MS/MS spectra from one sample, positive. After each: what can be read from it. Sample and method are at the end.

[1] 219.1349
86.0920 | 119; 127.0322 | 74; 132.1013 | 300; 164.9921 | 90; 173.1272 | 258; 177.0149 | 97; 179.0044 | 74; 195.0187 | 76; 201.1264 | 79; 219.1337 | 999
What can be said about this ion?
Composition C9H19N2O4+; not identified further. A better scan would help confirm this. Observed at 36 s.

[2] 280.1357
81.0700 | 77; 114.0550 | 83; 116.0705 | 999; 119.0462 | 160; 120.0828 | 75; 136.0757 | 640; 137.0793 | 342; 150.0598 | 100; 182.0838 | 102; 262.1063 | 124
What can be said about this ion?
Small ions: 136.0757 C8H10NO+, 116.0705 C5H10NO2+, 114.0550 C5H8NO2+, 81.0700 C6H9+. Observed at 42 s.

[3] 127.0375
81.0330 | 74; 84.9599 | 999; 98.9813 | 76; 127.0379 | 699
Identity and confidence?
Reads as inorganic or metal-containing ion. A better scan would help confirm this. Observed at 36 s.

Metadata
Source: Homo sapiens
MS platform: impact
Sample metadata: extract: ethanol-water (9:1); method: C18 reverse phase, ESI positive, Maxis Impact HD; time: day 2; material: feces; clinical group: healthy
Dataset: Malawi Legume Study
Repository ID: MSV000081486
